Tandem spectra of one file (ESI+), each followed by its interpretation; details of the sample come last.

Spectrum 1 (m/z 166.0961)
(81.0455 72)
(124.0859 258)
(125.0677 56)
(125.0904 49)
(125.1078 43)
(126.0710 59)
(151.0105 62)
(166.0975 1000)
Ion formula probably C8H12N3O+. This scan alone may not settle the call. RT = 595 s.
Assigned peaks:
- 166.0975 precursor
- 124.0859 C6H10N3+ (loss of C2H2O)
- 81.0455 C4H5N2+ (loss of C4H7NO)

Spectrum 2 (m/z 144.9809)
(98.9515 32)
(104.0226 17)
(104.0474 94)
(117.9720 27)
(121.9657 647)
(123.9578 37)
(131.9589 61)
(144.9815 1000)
Reads as inorganic or metal-containing ion. RT = 598 s

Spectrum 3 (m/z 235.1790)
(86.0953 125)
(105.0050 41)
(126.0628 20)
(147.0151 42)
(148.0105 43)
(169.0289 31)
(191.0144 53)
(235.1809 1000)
Ion formula probably C14H23N2O+. This scan alone may not settle the call. RT = 594 s

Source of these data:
Organism or sample type: Homo sapiens
MS platform: maXis
Preparation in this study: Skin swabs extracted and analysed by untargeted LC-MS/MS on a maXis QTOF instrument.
Material: skin swab
Clinical group: psoriasis
Study: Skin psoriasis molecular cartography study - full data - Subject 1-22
